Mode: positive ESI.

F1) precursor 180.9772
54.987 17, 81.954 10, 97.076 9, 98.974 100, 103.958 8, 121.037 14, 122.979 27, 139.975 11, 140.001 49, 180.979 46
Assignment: Reads as inorganic or metal-containing ion. Estimated probability 0.80. Eluted at 682 s.

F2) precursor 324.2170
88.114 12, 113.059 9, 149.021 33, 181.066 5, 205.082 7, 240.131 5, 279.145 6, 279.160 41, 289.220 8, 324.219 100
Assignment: Best ion formula, uncertain: C18H30NO4+. This scan alone may not settle the call. Eluted at 677 s.

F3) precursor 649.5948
81.071 1 <C6H9+>, 243.211 1 <C18H27+>, 347.295 2 <C23H39O2+>, 355.343 1, 361.311 11 <C24H41O2+>, 369.352 19 <C27H45+>, 373.310 6 <C25H41O2+>, 387.327 1 <C26H43O2+>, 441.372 1 <C30H49O2+>, 649.594 100 <C45H77O2+ (precursor)>
Assignment: Tentatively the lipid CE 18:2 (C45H76O2, [M+H]+). Estimated probability 0.56. Eluted at 646 s.

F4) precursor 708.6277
369.351 77 <C27H45+>, 370.356 11, 371.368 6 <C27H47+>, 430.239 6, 593.517 11, 673.586 9 <C47H77O2+ (H2O + NH3 lost)>, 673.610 8, 673.678 8, 691.680 6, 708.631 100 <C47H82NO3+ (precursor)>
Assignment: Best ion formula, uncertain: C47H82NO3+. Class: Steroids and steroid derivatives. Estimated probability 0.77. Eluted at 593 s.
Ranked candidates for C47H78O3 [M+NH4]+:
CCCCCC=CCC=CCC=CCC=CCCCC(=O)OC1CC(O)CC2CCC3C4CCC(C(C)CCCC(C)C)C4(C)CCC3C21C 0.11
something else 0.89

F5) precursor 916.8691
589.560 4, 593.585 3 <C39H77O3+>, 601.523 10, 615.574 4 <C41H75O3+>, 617.587 34 <C41H77O3+>, 619.603 64 <C41H79O3+>, 621.616 4 <C41H81O3+>, 643.604 8 <C43H79O3+>, 899.847 16 <C59H111O5+ (NH3 lost)>, 916.869 100 <C59H114NO5+ (precursor)>
Assignment: Best ion formula, uncertain: C59H114NO5+. Eluted at 680 s.

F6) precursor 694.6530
369.352 41 <C27H45+>, 397.384 30 <C29H49+>, 579.536 100, 694.653 24 <C47H84NO2+ (precursor)>
Assignment: Best ion formula, uncertain: C47H84NO2+. Class: Steroids and steroid derivatives. Estimated probability 0.78. Eluted at 663 s.

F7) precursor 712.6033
161.132 2, 367.337 12 <C27H43+>, 369.352 100 <C27H45+>, 712.604 55 <C49H78NO2+ (precursor)>
Assignment: Tentatively the lipid CE 22:7 (C49H74O2, [M+NH4]+). Estimated probability 0.65. Eluted at 624 s.

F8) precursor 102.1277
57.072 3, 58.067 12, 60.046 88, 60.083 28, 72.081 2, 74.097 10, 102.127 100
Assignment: Ion C6H16N+, likely [M+H]+ of C6H15N; structure open. Much of the strong signal is not assigned to this ion. Eluted at 697 s.

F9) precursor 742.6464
147.115 2, 369.352 46 <C27H45+>, 397.383 100 <C29H49+>, 725.628 3, 742.652 86 <C51H84NO2+ (precursor)>
Assignment: Likely SE 29:1/22:6, CCC=CCC=CCC=CCC=CCC=CCC=CCCC(=O)OC1CCC2(C)C(=CCC3C2CCC2(C)C(C(C)CCC(CC)C(C)C)CCC32)C1 or a close isomer (C51H80O2, [M+NH4]+). Class: Steroids and steroid derivatives. Estimated probability 0.71. Eluted at 647 s.
Ranked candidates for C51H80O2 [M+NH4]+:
SE 29:1/22:6, CCC=CCC=CCC=CCC=CCC=CCC=CCCC(=O)OC1CCC2(C)C(=CCC3C2CCC2(C)C(C(C)CCC(CC)C(C)C)CCC32)C1 0.71
something else 0.29

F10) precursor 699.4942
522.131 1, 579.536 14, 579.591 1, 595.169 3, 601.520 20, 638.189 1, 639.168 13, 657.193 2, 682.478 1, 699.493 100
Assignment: Composition C37H73NaO8P+; not identified further. This scan alone may not settle the call. Eluted at 677 s.

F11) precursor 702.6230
369.351 7 <C27H45+>, 381.351 23 <C28H45+>, 383.368 100 <C28H47+>, 702.615 47 <C48H80NO2+ (precursor)>
Assignment: [M+NH4]+ of C48H76O2; a weak lead is SE 28:1/20:5, CCC=CCC=CCC=CCC=CCC=CCCCC(=O)OC1CCC2(C)C(=CCC3C2CCC2(C)C(C(C)CCC(C)C(C)C)CCC32)C1 or something close to it. Class: Steroids and steroid derivatives. Estimated probability 0.56. Eluted at 634 s.
Ranked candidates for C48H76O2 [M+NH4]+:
SE 28:1/20:5, CCC=CCC=CCC=CCC=CCC=CCCCC(=O)OC1CCC2(C)C(=CCC3C2CCC2(C)C(C(C)CCC(C)C(C)C)CCC32)C1 0.56
something else 0.44

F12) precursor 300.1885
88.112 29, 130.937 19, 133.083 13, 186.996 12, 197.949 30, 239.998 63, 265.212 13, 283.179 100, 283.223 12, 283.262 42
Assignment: By mass alone: 88.112 C5H14N+. Eluted at 710 s.

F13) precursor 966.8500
88.112 10, 429.371 7 <C29H49O2+>, 430.381 9, 431.387 2, 445.370 3, 446.370 3, 488.434 4, 489.438 4, 504.421 1 <C35H54NO+>, 966.841 100 <C62H112NO6+ (precursor)>
Assignment: Best ion formula, uncertain: C62H112NO6+. This scan alone may not settle the call. Estimated probability 0.70. Eluted at 610 s.

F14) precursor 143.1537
55.057 1, 59.061 10 <C2H7N2+ (C6H12 lost)>, 60.046 4, 84.081 6 <C5H10N+ (C3H9N lost)>, 101.107 13 <C5H13N2+ (C3H6 lost)>, 102.091 13, 125.106 1, 143.153 100 <C8H19N2+ (precursor)>
Assignment: Ion C8H19N2+, likely [M+H]+ of C8H18N2; structure open. Class: Organonitrogen compounds. Estimated probability 0.87. Eluted at 725 s.
Ranked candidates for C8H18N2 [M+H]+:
N,N'-di(propan-2-yl)ethene-1,2-diamine, CC(C)NC=CNC(C)C 0.06
N,N'-di(propan-2-yl)ethanimidamide, CC(=NC(C)C)NC(C)C 0.06
something else 0.88

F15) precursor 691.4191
301.140 31 <C16H22NaO4+>, 369.351 23, 370.354 33, 413.267 100, 691.418 34 <C40H60NaO8+ (precursor)>
Assignment: Best ion formula, uncertain: C40H60NaO8+. Estimated probability 0.68. Eluted at 673 s.

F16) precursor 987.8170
59.062 3, 851.724 2, 902.730 5 <C55H101NO6P+ (CH11NO3 lost)>, 902.767 3, 927.688 8, 927.731 14, 929.751 4 <C54H106O9P+ (C2H6N2 lost)>, 943.731 2, 984.669 1, 987.810 100 <C56H112N2O9P+ (precursor)>
Assignment: Tentatively the lipid PS O-50:2 (C56H108NO9P, [M+NH4]+). This scan alone may not settle the call. Estimated probability 0.65. Eluted at 614 s.

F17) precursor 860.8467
503.476 1, 533.530 1, 559.545 11 <C38H71O2+>, 561.562 19 <C38H73O2+>, 563.574 37 <C38H75O2+>, 587.577 13 <C40H75O2+>, 589.589 6 <C40H77O2+>, 843.823 2, 860.844 100 <C56H110NO4+ (precursor)>
Assignment: Best ion formula, uncertain: C56H110NO4+. Estimated probability 0.57. Eluted at 690 s.
Ranked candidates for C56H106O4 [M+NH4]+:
CCCCCC=CCC=CCCCCCCCC(=O)OCCCCCCCCCCCCCCCCCCCCCCCCCCCCCCCCCCCCCC(=O)O 0.48
something else 0.52

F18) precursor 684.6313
233.232 2, 243.212 3 <C18H27+>, 369.350 65 <C27H45+>, 387.357 3, 428.364 8, 439.384 2, 467.401 4, 649.596 12, 666.647 2, 684.625 100 <C45H82NO3+ (precursor)>
Assignment: Ion C45H82NO3+, likely [M+NH4]+ of C45H78O3; structure open. Estimated probability 0.88. Eluted at 601 s.

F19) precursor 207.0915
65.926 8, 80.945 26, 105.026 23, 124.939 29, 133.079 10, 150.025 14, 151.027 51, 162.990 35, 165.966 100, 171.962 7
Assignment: Reads as inorganic or metal-containing ion. This scan alone may not settle the call. Estimated probability 0.70. Eluted at 679 s.

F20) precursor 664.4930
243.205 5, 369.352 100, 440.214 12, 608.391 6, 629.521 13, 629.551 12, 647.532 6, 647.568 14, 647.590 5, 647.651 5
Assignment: Best ion formula, uncertain: C39H70NO5S+. This scan alone may not settle the call. Estimated probability 0.72. Eluted at 646 s.

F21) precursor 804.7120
413.267 46 <C26H37O4+>, 414.268 58, 522.519 4, 531.449 4, 533.453 9 <C34H61O4+>, 547.473 6 <C35H63O4+>, 549.483 10 <C35H65O4+>, 575.499 5 <C37H67O4+>, 745.478 7, 804.704 100 <C50H94NO6+ (precursor)>
Assignment: Composition C50H94NO6+; not identified further. Estimated probability 0.92. Eluted at 591 s.

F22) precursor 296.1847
121.028 3, 149.022 100 <C8H5O3+>, 205.085 17, 279.159 18 <C16H23O4+ (NH3 lost)>
Assignment: Likely Dibutyl phthalate, CCCCOC(=O)c1ccccc1C(=O)OCCCC or a close isomer (C16H22O4, [M+NH4]+). Class: Benzene and substituted derivatives. Estimated probability 0.90. Eluted at 606 s.
Ranked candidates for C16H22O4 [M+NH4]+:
Dibutyl phthalate, CCCCOC(=O)c1ccccc1C(=O)OCCCC 0.45
Diisobutyl phthalate, CC(C)COC(=O)c1ccccc1C(=O)OCC(C)C 0.03
something else 0.52

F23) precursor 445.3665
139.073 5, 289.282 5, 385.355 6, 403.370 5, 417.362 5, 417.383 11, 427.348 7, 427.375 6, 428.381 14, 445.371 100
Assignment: Not annotated. Eluted at 603 s.

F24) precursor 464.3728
74.097 83 <C4H12N+>, 88.114 4, 301.152 3, 313.073 2, 343.036 2, 391.293 2, 404.948 2, 447.128 8, 447.342 2, 464.376 100 <C28H50NO4+ (precursor)>
Assignment: Best ion formula, uncertain: C28H50NO4+. This scan alone may not settle the call. Estimated probability 0.73. Eluted at 679 s.

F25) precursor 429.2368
163.111 15 <C11H15O+>, 165.089 63, 177.090 8 <C11H13O2+>, 191.104 8, 205.122 10 <C13H17O2+>, 219.135 8 <C9H19N2O4+>, 317.248 5, 383.327 6, 401.339 5, 429.240 100
Assignment: Best ion formula, uncertain: C19H33N4O7+. This spectrum alone may not be enough to confirm it. Estimated probability 0.50. Eluted at 698 s.

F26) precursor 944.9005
369.355 2, 601.512 2, 617.585 9 <C41H77O3+>, 629.548 5, 643.604 8 <C43H79O3+>, 645.618 21 <C43H81O3+>, 647.629 57 <C43H83O3+>, 671.628 3 <C45H83O3+>, 927.872 12 <C61H115O5+ (NH3 lost)>, 944.897 100 <C61H118NO5+ (precursor)>
Assignment: Best ion formula, uncertain: C61H118NO5+. Eluted at 696 s.

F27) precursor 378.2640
83.084 8 <C6H11+>, 88.111 7 <C5H14N+>, 100.112 100 <C6H14N+>, 102.124 5, 149.023 13 <C8H5O3+>, 262.045 8, 279.163 10, 297.015 11, 343.233 27, 378.261 99 <C22H36NO4+ (precursor)>
Assignment: Best ion formula, uncertain: C22H36NO4+. Estimated probability 0.78. Eluted at 694 s.

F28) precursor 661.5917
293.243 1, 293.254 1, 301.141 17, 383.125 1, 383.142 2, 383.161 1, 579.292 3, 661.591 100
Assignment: Best ion formula, uncertain: C44H78NaO2+. This ion alone may not settle the call. Eluted at 674 s.

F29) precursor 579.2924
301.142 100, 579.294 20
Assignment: Best ion formula, uncertain: C32H44NaO8+. This scan alone may not settle the call. Estimated probability 0.84. Eluted at 652 s.

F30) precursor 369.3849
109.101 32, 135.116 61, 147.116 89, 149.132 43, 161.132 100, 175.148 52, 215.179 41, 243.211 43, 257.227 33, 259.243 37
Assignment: By mass alone: 161.132 C12H17+, 149.132 C11H17+, 147.116 C11H15+, 135.116 C10H15+, 109.101 C8H13+. Candidate ion formulas, none certain: C23H49N2O+ (score 0.16, explains 63%). Eluted at 661 s.

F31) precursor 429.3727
149.094 3, 163.110 5, 165.092 22 <C10H13O2+>, 201.128 3 <C14H17O+>, 205.121 3 <C13H17O2+>, 219.136 3, 247.170 3 <C16H23O2+>, 317.241 2, 369.345 2, 429.372 100 <C29H49O2+ (precursor)>
Assignment: Best ion formula, uncertain: C29H49O2+. Possibly formed in the source. Estimated probability 0.65. Eluted at 654 s.

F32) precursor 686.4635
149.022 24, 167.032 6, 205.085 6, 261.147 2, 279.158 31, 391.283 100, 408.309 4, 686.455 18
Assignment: Candidate ion formulas, none certain: C40H64NO8+ (score 0.46, explains 92%). Eluted at 724 s.

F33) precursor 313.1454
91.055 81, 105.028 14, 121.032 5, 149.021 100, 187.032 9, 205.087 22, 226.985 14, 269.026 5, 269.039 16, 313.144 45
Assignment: Best ion formula, uncertain: C19H21O4+. This scan alone may not settle the call. Eluted at 676 s.

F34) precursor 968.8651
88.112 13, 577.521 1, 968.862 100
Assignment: Best ion formula, uncertain: C62H114NO6+. This scan alone may not settle the call. Estimated probability 0.78. Eluted at 623 s.

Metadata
Source: Mus musculus
Time: 24 weeks of age
Strain: C57BL/6
Material: plasma
Treatment: control diet
Data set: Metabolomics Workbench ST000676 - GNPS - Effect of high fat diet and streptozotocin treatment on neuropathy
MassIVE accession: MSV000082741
